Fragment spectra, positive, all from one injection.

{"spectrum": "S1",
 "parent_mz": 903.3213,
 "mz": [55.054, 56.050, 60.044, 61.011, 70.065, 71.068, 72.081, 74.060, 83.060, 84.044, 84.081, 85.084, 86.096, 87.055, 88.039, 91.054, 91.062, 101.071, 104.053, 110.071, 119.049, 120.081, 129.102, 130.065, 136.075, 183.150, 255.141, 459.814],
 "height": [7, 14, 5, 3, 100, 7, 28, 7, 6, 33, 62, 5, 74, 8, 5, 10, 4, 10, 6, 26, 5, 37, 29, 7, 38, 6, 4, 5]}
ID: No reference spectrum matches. Formula: undetermined. Fragments with one fitting formula: 136.075 C8H10NO+, 130.065 C9H8N+, 110.071 C5H8N3+, 101.071 C4H9N2O+, 91.054 C7H7+, 87.055 C3H7N2O+, 86.096 C5H12N+, 84.081 C5H10N+, 84.044 C4H6NO+, 83.060 C4H7N2+, 74.060 C3H8NO+, 72.081 C4H10N+, 70.065 C4H8N+, 60.044 C2H6NO+, 56.050 C3H6N+, 55.054 C4H7+. Observed at 342 s.

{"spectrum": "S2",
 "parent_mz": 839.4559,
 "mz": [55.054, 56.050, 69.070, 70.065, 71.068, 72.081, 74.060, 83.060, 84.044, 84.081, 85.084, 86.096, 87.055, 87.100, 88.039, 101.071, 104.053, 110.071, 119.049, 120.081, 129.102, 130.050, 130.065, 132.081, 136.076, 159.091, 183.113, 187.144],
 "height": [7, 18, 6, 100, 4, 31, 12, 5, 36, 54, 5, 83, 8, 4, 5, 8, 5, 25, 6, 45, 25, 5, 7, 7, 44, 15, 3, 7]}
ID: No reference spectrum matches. Formula: undetermined. Fragments with one fitting formula: 159.091 C10H11N2+, 136.076 C8H10NO+, 132.081 C9H10N+, 130.065 C9H8N+, 110.071 C5H8N3+, 101.071 C4H9N2O+, 88.039 C3H6NO2+, 87.055 C3H7N2O+, 86.096 C5H12N+, 84.081 C5H10N+, 84.044 C4H6NO+, 74.060 C3H8NO+, 72.081 C4H10N+, 70.065 C4H8N+, 69.070 C5H9+, 56.050 C3H6N+, 55.054 C4H7+. Observed at 343 s.

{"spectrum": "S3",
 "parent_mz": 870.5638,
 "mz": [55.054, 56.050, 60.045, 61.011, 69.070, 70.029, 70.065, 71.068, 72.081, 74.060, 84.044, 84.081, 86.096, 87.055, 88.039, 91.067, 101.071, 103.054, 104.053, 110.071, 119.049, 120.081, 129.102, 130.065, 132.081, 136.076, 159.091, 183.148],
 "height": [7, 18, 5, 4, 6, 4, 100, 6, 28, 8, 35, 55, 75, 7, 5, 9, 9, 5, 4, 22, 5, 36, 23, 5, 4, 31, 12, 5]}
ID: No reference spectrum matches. Formula: undetermined. Fragments with one fitting formula: 159.091 C10H11N2+, 136.076 C8H10NO+, 130.065 C9H8N+, 110.071 C5H8N3+, 103.054 C8H7+, 101.071 C4H9N2O+, 88.039 C3H6NO2+, 87.055 C3H7N2O+, 86.096 C5H12N+, 84.081 C5H10N+, 84.044 C4H6NO+, 74.060 C3H8NO+, 72.081 C4H10N+, 70.065 C4H8N+, 69.070 C5H9+, 56.050 C3H6N+, 55.054 C4H7+. Observed at 344 s.

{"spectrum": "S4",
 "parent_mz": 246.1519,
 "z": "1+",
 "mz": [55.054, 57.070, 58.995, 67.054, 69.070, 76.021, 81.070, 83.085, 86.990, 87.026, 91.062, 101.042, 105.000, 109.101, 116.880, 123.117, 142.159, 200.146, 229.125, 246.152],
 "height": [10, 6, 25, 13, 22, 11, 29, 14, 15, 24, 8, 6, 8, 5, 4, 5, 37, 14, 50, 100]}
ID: [M+H]+ of C12H23NO2S; best candidate, uncertain: 2-octyl-1,3-thiazolidine-4-carboxylic acid, CCCCCCCCC1NC(C(=O)O)CS1. Likely class: Carboxylic acids and derivatives. Observed at 344 s.
Annotated peaks: 55.054 C4H7+ (C8H17NO2S lost); 57.070 C4H9+ (C8H15NO2S lost); 58.995 C2H3S+ (C10H21NO2 lost); 67.054 C5H7+ (C7H17NO2S lost); 69.070 C5H9+ (C7H15NO2S lost); 76.021 C2H6NS+ (C10H18O2 lost); 81.070 C6H9+ (C6H15NO2S lost); 83.085 C6H11+ (C6H13NO2S lost); 86.990 C3H3OS+ (C9H21NO lost); 87.026 C4H7S+ (C8H17NO2 lost); 101.042 C5H9S+ (C7H15NO2 lost); 105.000 C3H5O2S+ (C9H19N lost); 109.101 C8H13+ (C4H11NO2S lost); 123.117 C9H15+ (C3H9NO2S lost); 142.159 C9H20N+ (C3H4O2S lost); 200.146 C11H22NS+ (CH2O2 lost); 229.125 C12H21O2S+ (NH3 lost); 246.152 C12H24NO2S+ (precursor)
Possible structures for C12H23NO2S [M+H]+ (probability): 0.70 2-octyl-1,3-thiazolidine-4-carboxylic acid, CCCCCCCCC1NC(C(=O)O)CS1; 0.30 other

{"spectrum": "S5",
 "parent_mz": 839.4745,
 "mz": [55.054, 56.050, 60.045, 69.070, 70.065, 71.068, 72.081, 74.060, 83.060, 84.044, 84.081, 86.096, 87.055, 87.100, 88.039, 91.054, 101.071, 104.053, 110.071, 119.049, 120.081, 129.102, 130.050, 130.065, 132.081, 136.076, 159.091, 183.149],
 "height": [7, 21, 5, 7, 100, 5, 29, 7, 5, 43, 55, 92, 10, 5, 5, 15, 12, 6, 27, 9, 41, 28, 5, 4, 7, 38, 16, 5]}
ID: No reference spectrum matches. Formula: undetermined. Fragments with one fitting formula: 159.091 C10H11N2+, 136.076 C8H10NO+, 132.081 C9H10N+, 130.050 C5H8NO3+, 110.071 C5H8N3+, 101.071 C4H9N2O+, 91.054 C7H7+, 88.039 C3H6NO2+, 87.055 C3H7N2O+, 86.096 C5H12N+, 84.081 C5H10N+, 84.044 C4H6NO+, 74.060 C3H8NO+, 72.081 C4H10N+, 70.065 C4H8N+, 69.070 C5H9+, 60.045 C2H6NO+, 56.050 C3H6N+, 55.054 C4H7+. Observed at 345 s.

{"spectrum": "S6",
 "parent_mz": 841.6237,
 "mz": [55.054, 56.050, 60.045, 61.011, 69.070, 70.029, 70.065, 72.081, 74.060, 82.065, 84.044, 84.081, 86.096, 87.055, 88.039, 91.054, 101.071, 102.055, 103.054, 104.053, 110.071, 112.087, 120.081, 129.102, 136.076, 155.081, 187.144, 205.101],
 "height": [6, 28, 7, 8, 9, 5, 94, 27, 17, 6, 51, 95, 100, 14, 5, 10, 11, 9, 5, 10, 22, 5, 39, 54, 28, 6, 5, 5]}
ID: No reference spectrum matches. Formula: undetermined. Fragments with one fitting formula: 136.076 C8H10NO+, 112.087 C5H10N3+, 110.071 C5H8N3+, 103.054 C8H7+, 102.055 C4H8NO2+, 101.071 C4H9N2O+, 91.054 C7H7+, 87.055 C3H7N2O+, 86.096 C5H12N+, 84.081 C5H10N+, 84.044 C4H6NO+, 82.065 C5H8N+, 74.060 C3H8NO+, 72.081 C4H10N+, 70.065 C4H8N+, 70.029 C3H4NO+, 69.070 C5H9+, 60.045 C2H6NO+, 56.050 C3H6N+, 55.054 C4H7+. Observed at 345 s.

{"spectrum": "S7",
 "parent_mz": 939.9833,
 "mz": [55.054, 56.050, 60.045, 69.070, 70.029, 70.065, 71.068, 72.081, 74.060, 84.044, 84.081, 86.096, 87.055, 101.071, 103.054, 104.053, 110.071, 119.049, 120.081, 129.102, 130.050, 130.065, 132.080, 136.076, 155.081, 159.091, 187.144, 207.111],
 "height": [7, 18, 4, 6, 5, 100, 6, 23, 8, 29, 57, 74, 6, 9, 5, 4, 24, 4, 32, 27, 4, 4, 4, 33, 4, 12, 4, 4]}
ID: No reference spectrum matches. Formula: undetermined. Fragments with one fitting formula: 159.091 C10H11N2+, 136.076 C8H10NO+, 110.071 C5H8N3+, 101.071 C4H9N2O+, 87.055 C3H7N2O+, 86.096 C5H12N+, 84.081 C5H10N+, 84.044 C4H6NO+, 74.060 C3H8NO+, 72.081 C4H10N+, 70.065 C4H8N+, 69.070 C5H9+, 56.050 C3H6N+, 55.054 C4H7+. Observed at 346 s.

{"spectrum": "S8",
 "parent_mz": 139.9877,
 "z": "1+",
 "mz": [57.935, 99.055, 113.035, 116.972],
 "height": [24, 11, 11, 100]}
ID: Reads as inorganic or metal-containing ion. Observed at 347 s.

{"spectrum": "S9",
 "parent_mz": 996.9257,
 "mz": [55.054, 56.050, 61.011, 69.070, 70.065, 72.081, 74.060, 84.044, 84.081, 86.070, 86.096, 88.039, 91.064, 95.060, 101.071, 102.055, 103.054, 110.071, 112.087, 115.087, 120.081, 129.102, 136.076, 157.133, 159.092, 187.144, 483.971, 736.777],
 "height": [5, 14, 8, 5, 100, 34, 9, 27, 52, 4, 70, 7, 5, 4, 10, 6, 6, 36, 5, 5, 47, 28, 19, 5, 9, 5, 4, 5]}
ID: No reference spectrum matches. Formula: undetermined. Fragments with one fitting formula: 159.092 C10H11N2+, 136.076 C8H10NO+, 110.071 C5H8N3+, 103.054 C8H7+, 102.055 C4H8NO2+, 101.071 C4H9N2O+, 88.039 C3H6NO2+, 86.096 C5H12N+, 84.081 C5H10N+, 84.044 C4H6NO+, 74.060 C3H8NO+, 72.081 C4H10N+, 70.065 C4H8N+, 69.070 C5H9+, 56.050 C3H6N+, 55.054 C4H7+. Observed at 347 s.

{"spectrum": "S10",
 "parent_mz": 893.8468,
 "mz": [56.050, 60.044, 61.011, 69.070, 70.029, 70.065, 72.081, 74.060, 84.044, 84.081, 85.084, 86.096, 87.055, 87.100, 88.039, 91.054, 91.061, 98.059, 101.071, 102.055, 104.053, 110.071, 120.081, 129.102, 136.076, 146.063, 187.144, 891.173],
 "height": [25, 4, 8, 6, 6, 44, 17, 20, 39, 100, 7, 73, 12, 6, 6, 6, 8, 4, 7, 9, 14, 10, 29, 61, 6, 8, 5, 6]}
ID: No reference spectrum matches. Formula: undetermined. Fragments with one fitting formula: 136.076 C8H10NO+, 110.071 C5H8N3+, 102.055 C4H8NO2+, 101.071 C4H9N2O+, 91.054 C7H7+, 88.039 C3H6NO2+, 87.055 C3H7N2O+, 86.096 C5H12N+, 84.081 C5H10N+, 84.044 C4H6NO+, 74.060 C3H8NO+, 72.081 C4H10N+, 70.065 C4H8N+, 70.029 C3H4NO+, 69.070 C5H9+, 56.050 C3H6N+. Observed at 348 s.

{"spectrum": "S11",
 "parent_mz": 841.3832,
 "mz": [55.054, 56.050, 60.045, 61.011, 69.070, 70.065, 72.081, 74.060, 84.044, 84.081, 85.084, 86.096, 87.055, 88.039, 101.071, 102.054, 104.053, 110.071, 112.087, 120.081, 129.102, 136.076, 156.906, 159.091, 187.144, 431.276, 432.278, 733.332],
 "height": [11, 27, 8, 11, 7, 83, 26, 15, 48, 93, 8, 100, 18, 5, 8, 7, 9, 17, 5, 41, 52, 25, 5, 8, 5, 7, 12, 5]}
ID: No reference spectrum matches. Formula: undetermined. Fragments with one fitting formula: 159.091 C10H11N2+, 136.076 C8H10NO+, 110.071 C5H8N3+, 102.054 C4H8NO2+, 101.071 C4H9N2O+, 88.039 C3H6NO2+, 87.055 C3H7N2O+, 86.096 C5H12N+, 84.081 C5H10N+, 84.044 C4H6NO+, 74.060 C3H8NO+, 72.081 C4H10N+, 70.065 C4H8N+, 69.070 C5H9+, 60.045 C2H6NO+, 56.050 C3H6N+, 55.054 C4H7+. Observed at 348 s.

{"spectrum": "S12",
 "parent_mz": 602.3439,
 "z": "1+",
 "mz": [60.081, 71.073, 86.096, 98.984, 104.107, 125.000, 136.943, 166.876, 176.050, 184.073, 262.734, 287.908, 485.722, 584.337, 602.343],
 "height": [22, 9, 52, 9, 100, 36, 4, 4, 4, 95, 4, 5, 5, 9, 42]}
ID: Probably PC 22:4;O, C30H52NO9P, as [M+H]+. Observed at 348 s.
Annotated peaks: 60.081 C3H10N+; 86.096 C5H12N+; 98.984 H4O4P+; 104.107 C5H14NO+; 125.000 C2H6O4P+; 184.073 C5H15NO4P+; 602.343 C30H53NO9P+ (precursor)

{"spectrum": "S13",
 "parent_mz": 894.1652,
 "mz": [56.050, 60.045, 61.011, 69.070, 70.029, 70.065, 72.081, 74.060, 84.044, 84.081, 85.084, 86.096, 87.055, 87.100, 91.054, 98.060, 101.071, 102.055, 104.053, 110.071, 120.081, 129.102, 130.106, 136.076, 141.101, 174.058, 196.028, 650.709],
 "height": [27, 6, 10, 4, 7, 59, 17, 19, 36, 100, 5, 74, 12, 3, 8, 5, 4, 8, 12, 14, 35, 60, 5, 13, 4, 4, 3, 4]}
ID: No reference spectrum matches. Formula: undetermined. Fragments with one fitting formula: 136.076 C8H10NO+, 110.071 C5H8N3+, 102.055 C4H8NO2+, 91.054 C7H7+, 87.055 C3H7N2O+, 86.096 C5H12N+, 84.081 C5H10N+, 84.044 C4H6NO+, 74.060 C3H8NO+, 72.081 C4H10N+, 70.065 C4H8N+, 70.029 C3H4NO+, 60.045 C2H6NO+, 56.050 C3H6N+. Observed at 350 s.

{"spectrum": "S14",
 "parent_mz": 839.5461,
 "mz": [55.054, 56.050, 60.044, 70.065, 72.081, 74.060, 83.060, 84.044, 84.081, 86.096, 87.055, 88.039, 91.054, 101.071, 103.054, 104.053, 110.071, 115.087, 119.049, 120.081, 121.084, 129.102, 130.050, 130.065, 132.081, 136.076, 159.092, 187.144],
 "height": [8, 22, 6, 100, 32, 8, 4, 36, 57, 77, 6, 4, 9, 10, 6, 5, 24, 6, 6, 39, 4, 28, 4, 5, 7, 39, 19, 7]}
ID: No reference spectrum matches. Formula: undetermined. Fragments with one fitting formula: 159.092 C10H11N2+, 136.076 C8H10NO+, 132.081 C9H10N+, 130.065 C9H8N+, 115.087 C5H11N2O+, 110.071 C5H8N3+, 103.054 C8H7+, 101.071 C4H9N2O+, 91.054 C7H7+, 87.055 C3H7N2O+, 86.096 C5H12N+, 84.081 C5H10N+, 84.044 C4H6NO+, 74.060 C3H8NO+, 72.081 C4H10N+, 70.065 C4H8N+, 60.044 C2H6NO+, 56.050 C3H6N+, 55.054 C4H7+. Observed at 350 s.

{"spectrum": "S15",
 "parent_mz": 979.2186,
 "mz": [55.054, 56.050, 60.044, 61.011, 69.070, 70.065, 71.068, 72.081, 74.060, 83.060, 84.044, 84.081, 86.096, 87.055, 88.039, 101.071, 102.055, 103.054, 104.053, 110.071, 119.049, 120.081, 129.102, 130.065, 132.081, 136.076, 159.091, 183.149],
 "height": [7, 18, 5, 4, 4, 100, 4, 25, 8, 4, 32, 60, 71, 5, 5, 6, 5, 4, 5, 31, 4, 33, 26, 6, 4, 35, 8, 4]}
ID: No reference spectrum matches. Formula: undetermined. Fragments with one fitting formula: 159.091 C10H11N2+, 136.076 C8H10NO+, 130.065 C9H8N+, 110.071 C5H8N3+, 101.071 C4H9N2O+, 87.055 C3H7N2O+, 86.096 C5H12N+, 84.081 C5H10N+, 84.044 C4H6NO+, 74.060 C3H8NO+, 72.081 C4H10N+, 70.065 C4H8N+, 60.044 C2H6NO+, 56.050 C3H6N+, 55.054 C4H7+. Observed at 351 s.

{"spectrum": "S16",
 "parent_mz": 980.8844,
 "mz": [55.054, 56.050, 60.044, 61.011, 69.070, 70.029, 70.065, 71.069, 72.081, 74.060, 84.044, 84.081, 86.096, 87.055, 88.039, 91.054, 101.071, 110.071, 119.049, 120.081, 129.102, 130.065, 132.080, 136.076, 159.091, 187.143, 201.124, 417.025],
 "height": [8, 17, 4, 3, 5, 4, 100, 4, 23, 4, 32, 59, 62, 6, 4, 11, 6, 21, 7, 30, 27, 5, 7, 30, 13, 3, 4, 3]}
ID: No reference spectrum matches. Formula: undetermined. Fragments with one fitting formula: 159.091 C10H11N2+, 136.076 C8H10NO+, 132.080 C9H10N+, 110.071 C5H8N3+, 101.071 C4H9N2O+, 91.054 C7H7+, 87.055 C3H7N2O+, 86.096 C5H12N+, 84.081 C5H10N+, 84.044 C4H6NO+, 72.081 C4H10N+, 70.065 C4H8N+, 56.050 C3H6N+, 55.054 C4H7+. Observed at 351 s.

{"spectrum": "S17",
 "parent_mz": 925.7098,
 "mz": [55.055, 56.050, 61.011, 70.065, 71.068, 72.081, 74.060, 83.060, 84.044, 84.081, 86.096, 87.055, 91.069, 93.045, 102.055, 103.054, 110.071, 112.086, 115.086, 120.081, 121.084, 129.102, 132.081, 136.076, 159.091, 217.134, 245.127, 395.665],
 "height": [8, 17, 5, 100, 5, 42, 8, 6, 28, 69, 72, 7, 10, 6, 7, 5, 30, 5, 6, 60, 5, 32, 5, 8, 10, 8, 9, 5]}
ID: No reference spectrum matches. Formula: undetermined. Fragments with one fitting formula: 159.091 C10H11N2+, 136.076 C8H10NO+, 115.086 C5H11N2O+, 110.071 C5H8N3+, 103.054 C8H7+, 102.055 C4H8NO2+, 93.045 C5H5N2+, 87.055 C3H7N2O+, 86.096 C5H12N+, 84.081 C5H10N+, 84.044 C4H6NO+, 83.060 C4H7N2+, 74.060 C3H8NO+, 72.081 C4H10N+, 70.065 C4H8N+, 56.050 C3H6N+, 55.055 C4H7+. Observed at 352 s.

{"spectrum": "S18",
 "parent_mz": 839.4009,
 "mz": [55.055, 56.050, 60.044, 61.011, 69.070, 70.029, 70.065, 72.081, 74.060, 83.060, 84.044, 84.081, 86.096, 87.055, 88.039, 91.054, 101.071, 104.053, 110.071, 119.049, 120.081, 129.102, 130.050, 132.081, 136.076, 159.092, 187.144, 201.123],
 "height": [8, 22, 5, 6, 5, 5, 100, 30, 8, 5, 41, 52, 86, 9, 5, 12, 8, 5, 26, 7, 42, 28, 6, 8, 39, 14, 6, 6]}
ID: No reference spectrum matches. Formula: undetermined. Fragments with one fitting formula: 159.092 C10H11N2+, 136.076 C8H10NO+, 132.081 C9H10N+, 130.050 C5H8NO3+, 110.071 C5H8N3+, 101.071 C4H9N2O+, 91.054 C7H7+, 88.039 C3H6NO2+, 87.055 C3H7N2O+, 86.096 C5H12N+, 84.081 C5H10N+, 84.044 C4H6NO+, 83.060 C4H7N2+, 74.060 C3H8NO+, 72.081 C4H10N+, 70.065 C4H8N+, 69.070 C5H9+, 60.044 C2H6NO+, 56.050 C3H6N+, 55.055 C4H7+. Observed at 352 s.

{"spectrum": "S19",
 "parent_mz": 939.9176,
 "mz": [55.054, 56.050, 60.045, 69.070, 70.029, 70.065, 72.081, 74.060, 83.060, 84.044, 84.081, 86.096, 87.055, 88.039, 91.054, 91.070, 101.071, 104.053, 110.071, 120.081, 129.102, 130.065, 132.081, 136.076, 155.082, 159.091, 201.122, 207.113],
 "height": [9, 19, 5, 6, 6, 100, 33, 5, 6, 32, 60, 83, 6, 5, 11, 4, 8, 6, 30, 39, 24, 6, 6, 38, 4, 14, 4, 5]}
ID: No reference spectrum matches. Formula: undetermined. Fragments with one fitting formula: 159.091 C10H11N2+, 136.076 C8H10NO+, 132.081 C9H10N+, 130.065 C9H8N+, 110.071 C5H8N3+, 101.071 C4H9N2O+, 91.054 C7H7+, 88.039 C3H6NO2+, 87.055 C3H7N2O+, 86.096 C5H12N+, 84.081 C5H10N+, 84.044 C4H6NO+, 83.060 C4H7N2+, 74.060 C3H8NO+, 72.081 C4H10N+, 70.065 C4H8N+, 70.029 C3H4NO+, 69.070 C5H9+, 56.050 C3H6N+, 55.054 C4H7+. Observed at 352 s.

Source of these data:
Organism or sample type: Mus musculus
MS platform: Q Exactive
Sample: material: liver; extract: 70% methanol; genotype: wild type
Study: BAAT knockout mouse metabolome
Keywords: Mouse, bile acid, BAAT
MassIVE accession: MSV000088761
